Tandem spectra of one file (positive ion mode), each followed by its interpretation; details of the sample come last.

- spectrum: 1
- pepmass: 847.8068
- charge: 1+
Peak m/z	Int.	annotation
95.0850	0.17	C7H11+
97.1007	0.59	C7H13+
103.0750	0.07	C5H11O2+
109.1009	0.10	C8H13+
111.1164	0.38	C8H15+
123.1167	0.08	C9H15+
125.1323	0.09	C9H17+
135.1166	0.05	C10H15+
137.1324	0.06	C10H17+
184.0730	0.13	C9H12O4+•
187.1687	0.04	C11H23O2+
201.1850	0.04	C12H25O2+
229.2158	0.23	C14H29O2+
239.2363	0.06	C16H31O+
257.2469	0.90	C16H33O2+
265.2524	0.07	C18H33O+
285.2783	1.00	C18H37O2+
313.2725	0.04	C19H37O3+
563.5360	0.05
579.5321	0.12	C37H71O4+
591.5692	0.14	C39H75O3+
END
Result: Tentative composition C55H107O5+. Retention 4383 s.

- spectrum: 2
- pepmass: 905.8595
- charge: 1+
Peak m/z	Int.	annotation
577.5917	0.14	C39H77O2+
578.6003	0.23
603.6259	0.23
604.6506	0.49
605.6332	0.53	C40H81N2O+
606.6111	1.00
631.6869	0.08	C43H87N2+
632.6439	0.17
887.9804	0.06
888.9042	0.21
END
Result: Tentative composition C57H113N2O5+. A better scan would help confirm this. Confidence 0.73. Retention 4384 s.

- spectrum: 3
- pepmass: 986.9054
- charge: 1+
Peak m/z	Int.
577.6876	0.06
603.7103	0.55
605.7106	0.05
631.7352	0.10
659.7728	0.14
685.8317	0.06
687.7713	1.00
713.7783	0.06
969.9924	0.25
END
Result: Composition C63H120NO6+; not identified further. A better scan would help confirm this. Retention 4387 s.

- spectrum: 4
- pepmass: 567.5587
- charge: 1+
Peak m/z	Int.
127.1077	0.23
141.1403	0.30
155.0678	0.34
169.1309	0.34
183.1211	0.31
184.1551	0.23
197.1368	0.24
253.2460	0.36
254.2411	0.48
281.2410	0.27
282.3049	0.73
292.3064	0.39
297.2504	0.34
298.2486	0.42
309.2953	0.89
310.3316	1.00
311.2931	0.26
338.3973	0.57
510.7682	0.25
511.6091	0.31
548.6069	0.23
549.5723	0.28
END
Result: Tentative composition C39H71N2+. A better scan would help confirm this. Retention 4388 s.

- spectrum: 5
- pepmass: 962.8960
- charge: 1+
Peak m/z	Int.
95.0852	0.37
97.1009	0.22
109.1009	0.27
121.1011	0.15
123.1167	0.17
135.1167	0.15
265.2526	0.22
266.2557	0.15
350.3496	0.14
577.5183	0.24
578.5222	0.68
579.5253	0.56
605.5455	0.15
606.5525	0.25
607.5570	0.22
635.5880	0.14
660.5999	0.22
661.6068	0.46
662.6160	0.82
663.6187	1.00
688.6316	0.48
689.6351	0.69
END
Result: Tentative composition C61H118NO6+. What was isolated is the M+2 isotope of that ion. Retention 4390 s.

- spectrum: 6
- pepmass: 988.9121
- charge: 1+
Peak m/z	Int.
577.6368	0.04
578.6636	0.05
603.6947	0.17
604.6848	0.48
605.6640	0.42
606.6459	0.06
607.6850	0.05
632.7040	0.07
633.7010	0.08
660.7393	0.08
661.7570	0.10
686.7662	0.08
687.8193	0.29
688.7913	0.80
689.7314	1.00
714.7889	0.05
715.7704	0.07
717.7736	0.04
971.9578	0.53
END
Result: Tentative composition C63H120NO6+. What was isolated is the M+2 isotope of that ion. Retention 4392 s.

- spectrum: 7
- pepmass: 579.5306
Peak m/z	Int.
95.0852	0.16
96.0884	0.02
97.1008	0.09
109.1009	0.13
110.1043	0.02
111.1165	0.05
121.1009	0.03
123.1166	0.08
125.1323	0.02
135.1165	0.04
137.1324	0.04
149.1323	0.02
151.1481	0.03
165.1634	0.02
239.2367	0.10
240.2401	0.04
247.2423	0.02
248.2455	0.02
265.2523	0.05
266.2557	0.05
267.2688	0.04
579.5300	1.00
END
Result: Formula candidates: C37H71O4+ 0.79. Under C37H71O4+: fragments: 267.2688 C18H35O+, 265.2523 C18H33O+, 247.2423 C18H31+, 239.2367 C16H31O+, 165.1634 C12H21+, 151.1481 C11H19+, 149.1323 C11H17+, 137.1324 C10H17+, 135.1165 C10H15+, 125.1323 C9H17+, 123.1166 C9H15+, 121.1009 C9H13+, 111.1165 C8H15+, 109.1009 C8H13+, 97.1008 C7H13+, 95.0852 C7H11+. Retention 4393 s.

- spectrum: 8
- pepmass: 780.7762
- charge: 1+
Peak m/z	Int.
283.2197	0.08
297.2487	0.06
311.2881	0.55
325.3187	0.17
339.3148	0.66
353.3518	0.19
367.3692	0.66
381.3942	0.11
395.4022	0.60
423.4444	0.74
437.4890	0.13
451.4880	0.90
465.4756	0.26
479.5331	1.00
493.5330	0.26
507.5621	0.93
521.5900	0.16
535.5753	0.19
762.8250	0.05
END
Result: Tentative composition C50H102NO4+. Retention 4397 s.

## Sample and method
Sample origin: Homo sapiens
MS platform: LTQ Orbitrap Velos
Preparation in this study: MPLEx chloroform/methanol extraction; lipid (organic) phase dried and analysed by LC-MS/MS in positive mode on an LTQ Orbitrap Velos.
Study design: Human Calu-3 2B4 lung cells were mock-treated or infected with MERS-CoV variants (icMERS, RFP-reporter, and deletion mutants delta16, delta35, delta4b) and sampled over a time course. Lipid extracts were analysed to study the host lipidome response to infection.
This injection: time: 12 hours; method: lipidomics, positive mode; material: Calu-3 2B4 cells; treatment: mock infection
Dataset: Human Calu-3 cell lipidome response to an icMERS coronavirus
